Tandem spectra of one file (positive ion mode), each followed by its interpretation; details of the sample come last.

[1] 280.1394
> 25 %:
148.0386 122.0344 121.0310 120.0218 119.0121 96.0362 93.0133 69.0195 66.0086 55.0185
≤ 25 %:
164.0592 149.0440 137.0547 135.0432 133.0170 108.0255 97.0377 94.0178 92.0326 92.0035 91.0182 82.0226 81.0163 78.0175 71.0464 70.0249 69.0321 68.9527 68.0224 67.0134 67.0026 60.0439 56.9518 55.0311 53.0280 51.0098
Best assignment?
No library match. Formula: undetermined. Low-mass fragments fit 60.0439 C2H6NO+, 55.0185 C3H3O+. It comes off at 0.4 min.

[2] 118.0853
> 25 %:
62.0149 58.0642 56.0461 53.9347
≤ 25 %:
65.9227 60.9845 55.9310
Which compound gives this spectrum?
The ion is C5H12NO2+. It comes off at 0.2 min.

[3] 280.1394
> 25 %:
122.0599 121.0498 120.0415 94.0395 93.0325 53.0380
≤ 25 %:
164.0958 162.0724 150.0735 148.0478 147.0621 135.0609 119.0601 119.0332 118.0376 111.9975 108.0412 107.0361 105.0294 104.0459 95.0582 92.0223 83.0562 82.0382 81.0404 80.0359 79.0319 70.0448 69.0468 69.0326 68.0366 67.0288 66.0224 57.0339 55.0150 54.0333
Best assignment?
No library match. Candidate ion formulas, none certain: C12H18N5O3+ (85% of fragment height). Low-mass fragments fit 82.0382 C3H4N3+, 67.0288 C3H3N2+, 57.0339 C3H5O+, 54.0333 C3H4N+. It comes off at 0.4 min.

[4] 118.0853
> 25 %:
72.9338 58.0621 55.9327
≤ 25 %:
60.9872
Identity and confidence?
The ion is C5H12NO2+. This scan alone may not settle the call. Some main peaks are unassigned, so the spectrum may be mixed. It comes off at 0.2 min.

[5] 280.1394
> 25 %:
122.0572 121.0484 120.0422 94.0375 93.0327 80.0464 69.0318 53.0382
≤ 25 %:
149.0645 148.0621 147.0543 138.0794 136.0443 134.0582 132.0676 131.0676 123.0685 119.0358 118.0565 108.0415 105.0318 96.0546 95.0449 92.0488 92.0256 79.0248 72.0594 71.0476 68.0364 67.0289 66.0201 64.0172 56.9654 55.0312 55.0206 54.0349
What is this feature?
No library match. Candidate ion formulas, none certain: C12H18N5O3+ (96% of fragment height). Low-mass fragments fit 67.0289 C3H3N2+, 54.0349 C3H4N+. It comes off at 0.4 min.

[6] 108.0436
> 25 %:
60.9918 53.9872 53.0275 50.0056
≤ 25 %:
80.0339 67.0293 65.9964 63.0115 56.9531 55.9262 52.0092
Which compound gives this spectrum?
The ion is C6H6NO+. This scan alone may not settle the call. Some main peaks are unassigned, so the spectrum may be mixed. It comes off at 0.4 min.

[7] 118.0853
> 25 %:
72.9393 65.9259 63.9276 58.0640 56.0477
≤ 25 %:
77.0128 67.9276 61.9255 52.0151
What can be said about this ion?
The ion is C5H12NO2+. This scan alone may not settle the call. Some main peaks are unassigned, so the spectrum may be mixed. It comes off at 0.3 min.

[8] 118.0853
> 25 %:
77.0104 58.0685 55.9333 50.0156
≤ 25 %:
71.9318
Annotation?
Ion formula probably C5H12NO2+. Some main peaks are unassigned, so the spectrum may be mixed. It comes off at 0.1 min.

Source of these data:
Organism: Antarctic bacteria
MS platform: Agilent QTOF
Study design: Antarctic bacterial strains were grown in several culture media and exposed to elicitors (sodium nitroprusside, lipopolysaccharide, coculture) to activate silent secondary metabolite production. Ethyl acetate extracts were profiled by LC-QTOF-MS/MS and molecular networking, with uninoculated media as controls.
Medium: M2
Study: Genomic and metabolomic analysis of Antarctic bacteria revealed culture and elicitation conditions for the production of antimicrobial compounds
